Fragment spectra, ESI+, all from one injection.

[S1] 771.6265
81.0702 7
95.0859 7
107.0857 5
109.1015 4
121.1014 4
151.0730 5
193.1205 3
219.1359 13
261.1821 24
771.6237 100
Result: Low-mass fragments fit 109.1015 C8H13+, 107.0857 C8H11+, 95.0859 C7H11+, 81.0702 C6H9+. Retention time: 10.8 min.

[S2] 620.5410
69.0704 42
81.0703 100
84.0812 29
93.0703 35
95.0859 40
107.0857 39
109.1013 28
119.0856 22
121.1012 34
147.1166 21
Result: Low-mass fragments fit 119.0856 C9H11+, 109.1013 C8H13+, 107.0857 C8H11+, 95.0859 C7H11+, 93.0703 C7H9+, 84.0812 C5H10N+, 81.0703 C6H9+, 69.0704 C5H9+. Often a marker: 84.0812 (lysine or pipecolate immonium); isomers are possible. Retention time: 10.7 min.

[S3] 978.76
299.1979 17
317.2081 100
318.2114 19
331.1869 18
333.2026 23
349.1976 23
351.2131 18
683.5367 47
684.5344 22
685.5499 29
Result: No confident match or formula. Retention time: 10.8 min.

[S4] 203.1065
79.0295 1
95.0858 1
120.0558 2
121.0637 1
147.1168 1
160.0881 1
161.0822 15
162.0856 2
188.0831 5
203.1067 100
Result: Low-mass fragments fit 95.0858 C7H11+. Retention time: 10.7 min.

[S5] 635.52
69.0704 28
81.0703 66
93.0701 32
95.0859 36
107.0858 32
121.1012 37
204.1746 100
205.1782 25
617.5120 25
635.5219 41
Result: Low-mass fragments fit 107.0858 C8H11+, 95.0859 C7H11+, 93.0701 C7H9+, 81.0703 C6H9+, 69.0704 C5H9+. Retention time: 10.7 min.

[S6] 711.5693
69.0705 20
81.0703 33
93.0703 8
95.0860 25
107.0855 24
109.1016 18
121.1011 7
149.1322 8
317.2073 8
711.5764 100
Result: Low-mass fragments fit 149.1322 C11H17+, 109.1016 C8H13+, 107.0855 C8H11+, 95.0860 C7H11+, 93.0703 C7H9+, 81.0703 C6H9+, 69.0705 C5H9+. Retention time: 10.9 min.

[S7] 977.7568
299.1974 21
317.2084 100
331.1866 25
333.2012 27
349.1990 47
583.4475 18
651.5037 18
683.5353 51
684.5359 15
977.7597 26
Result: No annotation. Retention time: 10.8 min.

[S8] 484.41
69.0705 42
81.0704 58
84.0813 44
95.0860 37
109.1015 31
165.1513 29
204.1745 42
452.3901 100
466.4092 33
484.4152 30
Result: Low-mass fragments fit 109.1015 C8H13+, 95.0860 C7H11+, 84.0813 C5H10N+, 81.0704 C6H9+, 69.0705 C5H9+. Often a marker: 84.0813 (lysine or pipecolate immonium); isomers are possible. Retention time: 10.6 min.

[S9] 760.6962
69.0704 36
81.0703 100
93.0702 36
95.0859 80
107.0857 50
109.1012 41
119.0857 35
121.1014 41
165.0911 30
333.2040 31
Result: Low-mass fragments fit 119.0857 C9H11+, 109.1012 C8H13+, 107.0857 C8H11+, 95.0859 C7H11+, 93.0702 C7H9+, 81.0703 C6H9+, 69.0704 C5H9+. Retention time: 10.9 min.

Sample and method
Sample origin: Euphorbiaceae
MS platform: Q-Exactive Plus
Study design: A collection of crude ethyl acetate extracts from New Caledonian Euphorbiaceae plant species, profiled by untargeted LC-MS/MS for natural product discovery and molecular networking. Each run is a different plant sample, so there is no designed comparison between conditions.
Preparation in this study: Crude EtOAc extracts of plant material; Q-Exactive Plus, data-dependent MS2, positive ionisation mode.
Run details: extract: ethyl acetate; method: Q-Exactive Plus, ddMS2, positive mode; setting: New Caledonia; material: plant crude extract
Study: New Caledonian Euphorbiaceae part1
